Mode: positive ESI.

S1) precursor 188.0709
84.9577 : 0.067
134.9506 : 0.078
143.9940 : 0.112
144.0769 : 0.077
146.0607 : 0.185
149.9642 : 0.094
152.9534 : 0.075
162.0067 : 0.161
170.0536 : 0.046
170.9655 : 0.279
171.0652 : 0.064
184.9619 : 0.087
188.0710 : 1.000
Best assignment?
Ion formula C11H10NO2+; adduct and structure open. A better scan would help confirm this. Retention 68 s.

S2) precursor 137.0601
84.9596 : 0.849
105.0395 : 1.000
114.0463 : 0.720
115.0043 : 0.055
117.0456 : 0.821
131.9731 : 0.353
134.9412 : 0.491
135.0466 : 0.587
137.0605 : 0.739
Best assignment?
Ion formula C8H9O2+; adduct and structure open. A better scan would help confirm this. Some main peaks are unassigned, so the spectrum may be mixed. Retention 67 s.

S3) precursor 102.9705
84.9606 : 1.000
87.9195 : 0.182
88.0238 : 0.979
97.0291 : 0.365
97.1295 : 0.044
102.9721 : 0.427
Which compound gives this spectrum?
Likely inorganic or metal-containing ion. A better scan would help confirm this. Estimated probability 0.77. Retention 74 s.

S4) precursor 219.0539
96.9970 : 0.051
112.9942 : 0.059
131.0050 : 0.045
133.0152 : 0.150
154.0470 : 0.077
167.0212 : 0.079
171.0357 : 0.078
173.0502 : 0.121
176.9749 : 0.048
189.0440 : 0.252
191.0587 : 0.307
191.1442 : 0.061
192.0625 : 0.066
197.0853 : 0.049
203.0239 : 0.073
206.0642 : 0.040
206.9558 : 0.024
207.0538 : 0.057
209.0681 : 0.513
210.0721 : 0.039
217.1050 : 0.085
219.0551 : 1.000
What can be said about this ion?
Probably not a sample metabolite as such: calcium adduct ion, CaC7H15O5+. A better scan would help confirm this. Estimated probability 0.90. Retention 69 s.

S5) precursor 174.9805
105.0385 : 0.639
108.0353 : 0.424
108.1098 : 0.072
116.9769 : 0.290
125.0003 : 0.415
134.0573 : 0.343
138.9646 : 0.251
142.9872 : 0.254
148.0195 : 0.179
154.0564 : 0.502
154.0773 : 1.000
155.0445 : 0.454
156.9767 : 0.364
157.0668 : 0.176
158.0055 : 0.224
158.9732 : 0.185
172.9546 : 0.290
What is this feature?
Likely inorganic or metal-containing ion. A better scan would help confirm this. Estimated probability 0.72. Retention 70 s.

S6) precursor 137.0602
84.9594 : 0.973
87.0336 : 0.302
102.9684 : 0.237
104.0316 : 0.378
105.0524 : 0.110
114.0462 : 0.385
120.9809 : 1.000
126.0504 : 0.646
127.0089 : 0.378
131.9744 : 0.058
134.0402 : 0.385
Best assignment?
Ion formula C8H9O2+; adduct and structure open. A better scan would help confirm this. Some main peaks are unassigned, so the spectrum may be mixed. Retention 70 s.

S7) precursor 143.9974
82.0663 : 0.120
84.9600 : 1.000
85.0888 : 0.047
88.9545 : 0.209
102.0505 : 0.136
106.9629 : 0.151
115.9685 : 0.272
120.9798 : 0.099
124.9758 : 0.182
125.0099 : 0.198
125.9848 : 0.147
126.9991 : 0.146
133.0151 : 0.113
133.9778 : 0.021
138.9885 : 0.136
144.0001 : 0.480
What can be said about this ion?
Likely inorganic or metal-containing ion. A better scan would help confirm this. Estimated probability 0.78. Retention 76 s.

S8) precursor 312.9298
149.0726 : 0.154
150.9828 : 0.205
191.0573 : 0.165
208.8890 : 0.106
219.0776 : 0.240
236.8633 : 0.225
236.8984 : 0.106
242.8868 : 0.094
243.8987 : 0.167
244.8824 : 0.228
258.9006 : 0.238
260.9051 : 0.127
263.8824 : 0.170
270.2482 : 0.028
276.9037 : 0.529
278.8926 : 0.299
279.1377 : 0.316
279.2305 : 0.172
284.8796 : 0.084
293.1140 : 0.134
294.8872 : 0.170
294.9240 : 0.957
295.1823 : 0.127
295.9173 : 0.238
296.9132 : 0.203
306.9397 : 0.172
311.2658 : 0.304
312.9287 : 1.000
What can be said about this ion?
Likely inorganic or metal-containing ion. A better scan would help confirm this. Estimated probability 0.70. Retention 73 s.

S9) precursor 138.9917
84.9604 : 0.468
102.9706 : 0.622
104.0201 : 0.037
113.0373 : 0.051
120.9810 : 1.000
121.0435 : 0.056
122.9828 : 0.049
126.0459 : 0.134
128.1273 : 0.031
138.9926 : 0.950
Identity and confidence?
Probably not a sample metabolite as such: calcium adduct ion, CaCH7O5+. Estimated probability 0.79. Retention 78 s.

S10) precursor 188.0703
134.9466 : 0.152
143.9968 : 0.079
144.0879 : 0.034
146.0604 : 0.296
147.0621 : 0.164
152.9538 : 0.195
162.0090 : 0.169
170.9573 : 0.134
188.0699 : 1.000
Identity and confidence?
Tentative composition C11H10NO2+. Retention 77 s.

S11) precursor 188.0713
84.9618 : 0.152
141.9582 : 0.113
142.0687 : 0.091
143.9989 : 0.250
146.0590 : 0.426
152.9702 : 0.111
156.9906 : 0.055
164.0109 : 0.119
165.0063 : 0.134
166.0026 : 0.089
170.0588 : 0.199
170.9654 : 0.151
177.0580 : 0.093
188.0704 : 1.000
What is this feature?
Tentative composition C11H10NO2+. Retention 75 s.

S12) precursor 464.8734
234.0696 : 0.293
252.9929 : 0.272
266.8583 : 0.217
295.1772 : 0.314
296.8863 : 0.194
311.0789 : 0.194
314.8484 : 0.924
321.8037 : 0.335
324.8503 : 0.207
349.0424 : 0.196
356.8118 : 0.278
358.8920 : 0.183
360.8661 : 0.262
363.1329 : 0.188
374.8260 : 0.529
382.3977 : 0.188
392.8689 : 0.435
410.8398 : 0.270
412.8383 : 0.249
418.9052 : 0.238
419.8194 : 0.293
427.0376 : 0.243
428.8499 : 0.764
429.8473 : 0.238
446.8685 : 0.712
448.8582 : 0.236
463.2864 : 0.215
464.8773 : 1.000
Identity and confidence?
Mass differences fit 2 H2O to 428.8499, C2H7N to 419.8194, 3 H2O to 410.8398. Retention 73 s.

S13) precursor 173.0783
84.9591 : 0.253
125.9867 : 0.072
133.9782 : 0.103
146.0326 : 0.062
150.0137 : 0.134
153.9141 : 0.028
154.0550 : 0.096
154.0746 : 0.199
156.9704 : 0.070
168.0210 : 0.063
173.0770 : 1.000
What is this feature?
Tentative composition C6H14NaO4+. Another ion of the same compound would help confirm this. Retention 69 s.

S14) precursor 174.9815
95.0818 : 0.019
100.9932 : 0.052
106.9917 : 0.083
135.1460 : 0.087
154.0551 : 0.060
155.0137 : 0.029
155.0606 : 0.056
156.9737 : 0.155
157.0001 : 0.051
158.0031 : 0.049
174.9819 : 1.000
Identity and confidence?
Likely inorganic or metal-containing ion. A better scan would help confirm this. Estimated probability 0.60. Retention 75 s.

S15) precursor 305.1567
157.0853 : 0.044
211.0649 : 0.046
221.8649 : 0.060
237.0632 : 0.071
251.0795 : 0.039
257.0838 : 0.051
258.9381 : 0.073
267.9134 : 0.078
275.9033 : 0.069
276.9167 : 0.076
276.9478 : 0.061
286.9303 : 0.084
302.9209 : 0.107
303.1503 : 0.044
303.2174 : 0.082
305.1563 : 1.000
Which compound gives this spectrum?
Tentative composition C12H26NaO7+. Another ion of the same compound would help confirm this. Retention 76 s.

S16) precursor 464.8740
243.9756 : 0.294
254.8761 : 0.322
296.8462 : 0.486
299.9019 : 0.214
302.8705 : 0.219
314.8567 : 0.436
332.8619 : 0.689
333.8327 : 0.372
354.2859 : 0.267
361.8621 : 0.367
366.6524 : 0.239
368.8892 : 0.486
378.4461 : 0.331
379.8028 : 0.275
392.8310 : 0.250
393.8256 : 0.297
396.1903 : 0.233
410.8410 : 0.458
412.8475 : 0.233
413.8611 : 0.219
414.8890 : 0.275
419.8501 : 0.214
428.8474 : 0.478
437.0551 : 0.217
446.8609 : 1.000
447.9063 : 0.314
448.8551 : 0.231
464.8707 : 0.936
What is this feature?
Mass differences fit H2O to 446.8609, CH3NO to 419.8501, 3 H2O to 410.8410. Retention 68 s.

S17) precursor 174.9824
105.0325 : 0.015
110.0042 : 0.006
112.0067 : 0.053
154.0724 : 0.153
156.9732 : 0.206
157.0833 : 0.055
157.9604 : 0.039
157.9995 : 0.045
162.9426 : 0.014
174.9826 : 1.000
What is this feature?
Likely inorganic or metal-containing ion. A better scan would help confirm this. Estimated probability 0.73. Retention 72 s.

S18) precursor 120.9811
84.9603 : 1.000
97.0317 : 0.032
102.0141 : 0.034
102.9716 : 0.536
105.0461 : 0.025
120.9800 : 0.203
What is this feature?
Mass differences fit H2O to 102.9716, 2 H2O to 84.9603. Retention 70 s.

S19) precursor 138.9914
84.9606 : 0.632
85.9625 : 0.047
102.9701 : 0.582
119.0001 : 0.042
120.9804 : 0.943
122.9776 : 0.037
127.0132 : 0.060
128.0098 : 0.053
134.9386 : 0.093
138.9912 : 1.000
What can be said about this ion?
Probably not a sample metabolite as such: calcium adduct ion, CaCH7O5+. Estimated probability 0.79. Retention 70 s.

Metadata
Species: Homo sapiens
Mass spectrometer: maXis
Study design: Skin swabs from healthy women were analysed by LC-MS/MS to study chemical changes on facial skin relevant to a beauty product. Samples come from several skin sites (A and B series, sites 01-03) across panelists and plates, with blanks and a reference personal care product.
Clinical group: healthy
Method: C18 reverse phase, ESI positive, maXis
Extract: ethanol-water 1:1
Material: facial skin swab
Data set: Shiseido skin samples
